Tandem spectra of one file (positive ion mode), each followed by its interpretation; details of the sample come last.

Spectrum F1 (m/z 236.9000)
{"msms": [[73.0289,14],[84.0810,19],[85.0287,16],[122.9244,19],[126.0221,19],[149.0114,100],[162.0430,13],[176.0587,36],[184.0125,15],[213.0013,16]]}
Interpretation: No annotation. Retention time: 0.2 min.

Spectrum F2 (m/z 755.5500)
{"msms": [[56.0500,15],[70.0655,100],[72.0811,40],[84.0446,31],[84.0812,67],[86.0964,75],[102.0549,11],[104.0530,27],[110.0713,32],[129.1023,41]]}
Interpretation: Fragments with one fitting formula: 129.1023 C6H13N2O+, 110.0713 C5H8N3+, 102.0549 C4H8NO2+, 86.0964 C5H12N+, 84.0812 C5H10N+, 84.0446 C4H6NO+, 72.0811 C4H10N+, 70.0655 C4H8N+, 56.0500 C3H6N+. Commonly read as 110.0713 (histidine immonium), 86.0964 (leucine or isoleucine immonium), 84.0812 (lysine or pipecolate immonium), though other structures fit. Retention time: 3.8 min.

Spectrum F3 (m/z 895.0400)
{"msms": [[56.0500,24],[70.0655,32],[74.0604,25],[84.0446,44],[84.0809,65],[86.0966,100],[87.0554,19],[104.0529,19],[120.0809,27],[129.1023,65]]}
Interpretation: Fragments with one fitting formula: 129.1023 C6H13N2O+, 120.0809 C8H10N+, 87.0554 C3H7N2O+, 86.0966 C5H12N+, 84.0809 C5H10N+, 84.0446 C4H6NO+, 74.0604 C3H8NO+, 70.0655 C4H8N+, 56.0500 C3H6N+. Commonly read as 120.0809 (phenylalanine immonium), 86.0966 (leucine or isoleucine immonium), 84.0809 (lysine or pipecolate immonium), though other structures fit. Retention time: 4.0 min.

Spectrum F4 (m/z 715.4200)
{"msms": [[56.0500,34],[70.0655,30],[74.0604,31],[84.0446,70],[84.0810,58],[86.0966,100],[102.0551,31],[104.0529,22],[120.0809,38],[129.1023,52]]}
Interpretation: Fragments with one fitting formula: 129.1023 C6H13N2O+, 120.0809 C8H10N+, 102.0551 C4H8NO2+, 86.0966 C5H12N+, 84.0810 C5H10N+, 84.0446 C4H6NO+, 74.0604 C3H8NO+, 70.0655 C4H8N+, 56.0500 C3H6N+. Commonly read as 120.0809 (phenylalanine immonium), 86.0966 (leucine or isoleucine immonium), 84.0810 (lysine or pipecolate immonium), though other structures fit. Retention time: 4.2 min.

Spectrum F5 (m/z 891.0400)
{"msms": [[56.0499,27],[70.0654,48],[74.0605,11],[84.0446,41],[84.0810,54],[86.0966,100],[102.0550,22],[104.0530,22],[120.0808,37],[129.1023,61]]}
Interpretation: Fragments with one fitting formula: 129.1023 C6H13N2O+, 120.0808 C8H10N+, 102.0550 C4H8NO2+, 86.0966 C5H12N+, 84.0810 C5H10N+, 84.0446 C4H6NO+, 74.0605 C3H8NO+, 70.0654 C4H8N+, 56.0499 C3H6N+. Commonly read as 120.0808 (phenylalanine immonium), 86.0966 (leucine or isoleucine immonium), 84.0810 (lysine or pipecolate immonium), though other structures fit. Retention time: 4.3 min.

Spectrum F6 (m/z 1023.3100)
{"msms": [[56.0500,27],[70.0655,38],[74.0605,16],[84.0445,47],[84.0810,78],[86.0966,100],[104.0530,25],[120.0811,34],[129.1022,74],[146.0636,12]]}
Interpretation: Fragments with one fitting formula: 120.0811 C8H10N+, 86.0966 C5H12N+, 84.0810 C5H10N+, 84.0445 C4H6NO+, 74.0605 C3H8NO+, 70.0655 C4H8N+, 56.0500 C3H6N+. Commonly read as 120.0811 (phenylalanine immonium), 86.0966 (leucine or isoleucine immonium), 84.0810 (lysine or pipecolate immonium), though other structures fit. Retention time: 4.4 min.

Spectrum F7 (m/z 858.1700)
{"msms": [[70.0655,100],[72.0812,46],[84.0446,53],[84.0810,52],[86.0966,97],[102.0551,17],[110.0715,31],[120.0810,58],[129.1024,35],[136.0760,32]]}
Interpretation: Fragments with one fitting formula: 136.0760 C8H10NO+, 129.1024 C6H13N2O+, 120.0810 C8H10N+, 110.0715 C5H8N3+, 102.0551 C4H8NO2+, 86.0966 C5H12N+, 84.0810 C5H10N+, 84.0446 C4H6NO+, 72.0812 C4H10N+, 70.0655 C4H8N+. Commonly read as 136.0760 (tyrosine immonium), 120.0810 (phenylalanine immonium), 110.0715 (histidine immonium), though other structures fit. Retention time: 4.5 min.

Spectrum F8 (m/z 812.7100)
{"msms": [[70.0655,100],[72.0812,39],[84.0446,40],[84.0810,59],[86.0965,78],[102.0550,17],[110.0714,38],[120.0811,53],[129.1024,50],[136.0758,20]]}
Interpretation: Fragments with one fitting formula: 136.0758 C8H10NO+, 129.1024 C6H13N2O+, 120.0811 C8H10N+, 110.0714 C5H8N3+, 102.0550 C4H8NO2+, 86.0965 C5H12N+, 84.0810 C5H10N+, 84.0446 C4H6NO+, 72.0812 C4H10N+, 70.0655 C4H8N+. Commonly read as 136.0758 (tyrosine immonium), 120.0811 (phenylalanine immonium), 110.0714 (histidine immonium), though other structures fit. Retention time: 4.5 min.

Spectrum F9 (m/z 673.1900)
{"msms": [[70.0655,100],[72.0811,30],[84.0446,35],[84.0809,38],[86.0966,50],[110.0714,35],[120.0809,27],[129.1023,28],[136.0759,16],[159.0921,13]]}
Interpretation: Fragments with one fitting formula: 159.0921 C10H11N2+, 136.0759 C8H10NO+, 129.1023 C6H13N2O+, 120.0809 C8H10N+, 110.0714 C5H8N3+, 86.0966 C5H12N+, 84.0809 C5H10N+, 84.0446 C4H6NO+, 72.0811 C4H10N+, 70.0655 C4H8N+. Commonly read as 136.0759 (tyrosine immonium), 120.0809 (phenylalanine immonium), 110.0714 (histidine immonium), though other structures fit. Retention time: 4.5 min.

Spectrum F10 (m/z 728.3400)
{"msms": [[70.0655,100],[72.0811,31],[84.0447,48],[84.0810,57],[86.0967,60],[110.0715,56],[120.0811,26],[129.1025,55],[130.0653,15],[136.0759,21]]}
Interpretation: Candidate ion formulas, none certain: C37H50N3O12+ (score 0.09, explains 100%). Fragments with one fitting formula: 136.0759 C8H10NO+, 130.0653 C9H8N+, 129.1025 C6H13N2O+, 120.0811 C8H10N+, 110.0715 C5H8N3+, 86.0967 C5H12N+, 84.0810 C5H10N+, 84.0447 C4H6NO+, 72.0811 C4H10N+, 70.0655 C4H8N+. Commonly read as 136.0759 (tyrosine immonium), 120.0811 (phenylalanine immonium), 110.0715 (histidine immonium), though other structures fit. Retention time: 4.5 min.

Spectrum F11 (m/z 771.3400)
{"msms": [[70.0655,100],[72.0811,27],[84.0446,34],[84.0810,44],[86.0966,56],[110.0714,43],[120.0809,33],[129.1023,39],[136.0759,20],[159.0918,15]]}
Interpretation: Fragments with one fitting formula: 159.0918 C10H11N2+, 136.0759 C8H10NO+, 129.1023 C6H13N2O+, 120.0809 C8H10N+, 110.0714 C5H8N3+, 86.0966 C5H12N+, 84.0810 C5H10N+, 84.0446 C4H6NO+, 72.0811 C4H10N+, 70.0655 C4H8N+. Commonly read as 159.0918 (tryptophan immonium), 136.0759 (tyrosine immonium), 120.0809 (phenylalanine immonium), though other structures fit. Retention time: 4.6 min.

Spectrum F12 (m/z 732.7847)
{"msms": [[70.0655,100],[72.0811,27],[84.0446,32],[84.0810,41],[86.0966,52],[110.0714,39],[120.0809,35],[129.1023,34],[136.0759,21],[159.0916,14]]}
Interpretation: Fragments with one fitting formula: 159.0916 C10H11N2+, 136.0759 C8H10NO+, 129.1023 C6H13N2O+, 120.0809 C8H10N+, 110.0714 C5H8N3+, 86.0966 C5H12N+, 84.0810 C5H10N+, 84.0446 C4H6NO+, 72.0811 C4H10N+, 70.0655 C4H8N+. Commonly read as 136.0759 (tyrosine immonium), 120.0809 (phenylalanine immonium), 110.0714 (histidine immonium), though other structures fit. Retention time: 4.6 min.

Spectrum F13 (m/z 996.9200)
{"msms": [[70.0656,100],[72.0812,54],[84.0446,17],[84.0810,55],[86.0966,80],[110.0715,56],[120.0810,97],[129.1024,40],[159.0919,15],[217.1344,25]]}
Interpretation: Fragments with one fitting formula: 159.0919 C10H11N2+, 129.1024 C6H13N2O+, 120.0810 C8H10N+, 110.0715 C5H8N3+, 86.0966 C5H12N+, 84.0810 C5H10N+, 84.0446 C4H6NO+, 72.0812 C4H10N+, 70.0656 C4H8N+. Commonly read as 120.0810 (phenylalanine immonium), 110.0715 (histidine immonium), 86.0966 (leucine or isoleucine immonium), though other structures fit. Retention time: 4.6 min.

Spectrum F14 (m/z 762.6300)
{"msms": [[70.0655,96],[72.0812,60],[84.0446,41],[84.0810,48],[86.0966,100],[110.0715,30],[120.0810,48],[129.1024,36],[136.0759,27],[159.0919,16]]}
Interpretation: Fragments with one fitting formula: 159.0919 C10H11N2+, 136.0759 C8H10NO+, 129.1024 C6H13N2O+, 120.0810 C8H10N+, 110.0715 C5H8N3+, 86.0966 C5H12N+, 84.0810 C5H10N+, 84.0446 C4H6NO+, 72.0812 C4H10N+, 70.0655 C4H8N+. Commonly read as 159.0919 (tryptophan immonium), 136.0759 (tyrosine immonium), 120.0810 (phenylalanine immonium), though other structures fit. Retention time: 4.7 min.

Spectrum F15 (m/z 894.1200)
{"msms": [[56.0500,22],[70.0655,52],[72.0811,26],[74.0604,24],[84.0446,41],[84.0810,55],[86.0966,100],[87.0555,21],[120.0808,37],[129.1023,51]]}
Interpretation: Fragments with one fitting formula: 129.1023 C6H13N2O+, 120.0808 C8H10N+, 87.0555 C3H7N2O+, 86.0966 C5H12N+, 84.0810 C5H10N+, 84.0446 C4H6NO+, 74.0604 C3H8NO+, 72.0811 C4H10N+, 70.0655 C4H8N+, 56.0500 C3H6N+. Commonly read as 120.0808 (phenylalanine immonium), 86.0966 (leucine or isoleucine immonium), 84.0810 (lysine or pipecolate immonium), though other structures fit. Retention time: 4.9 min.

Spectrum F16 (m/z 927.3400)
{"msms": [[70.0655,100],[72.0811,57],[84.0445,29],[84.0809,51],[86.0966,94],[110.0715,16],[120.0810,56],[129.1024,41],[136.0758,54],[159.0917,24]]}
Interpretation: Fragments with one fitting formula: 159.0917 C10H11N2+, 136.0758 C8H10NO+, 129.1024 C6H13N2O+, 120.0810 C8H10N+, 110.0715 C5H8N3+, 86.0966 C5H12N+, 84.0809 C5H10N+, 84.0445 C4H6NO+, 72.0811 C4H10N+, 70.0655 C4H8N+. Commonly read as 159.0917 (tryptophan immonium), 136.0758 (tyrosine immonium), 120.0810 (phenylalanine immonium), though other structures fit. Retention time: 5.1 min.

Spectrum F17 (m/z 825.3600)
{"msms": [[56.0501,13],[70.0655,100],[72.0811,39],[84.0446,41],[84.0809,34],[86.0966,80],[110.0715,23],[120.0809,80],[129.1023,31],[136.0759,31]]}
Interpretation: Fragments with one fitting formula: 136.0759 C8H10NO+, 129.1023 C6H13N2O+, 120.0809 C8H10N+, 110.0715 C5H8N3+, 86.0966 C5H12N+, 84.0809 C5H10N+, 84.0446 C4H6NO+, 72.0811 C4H10N+, 70.0655 C4H8N+, 56.0501 C3H6N+. Commonly read as 136.0759 (tyrosine immonium), 120.0809 (phenylalanine immonium), 110.0715 (histidine immonium), though other structures fit. Retention time: 5.2 min.

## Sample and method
Species: Mus musculus
Instrument: Q Exactive
Preparation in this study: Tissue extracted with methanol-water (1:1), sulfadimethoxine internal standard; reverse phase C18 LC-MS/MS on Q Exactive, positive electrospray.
Material: liver
Extract: methanol-water (1:1)
Method: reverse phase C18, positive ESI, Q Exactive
Project: ABX 3D Mouse Plates 1-16
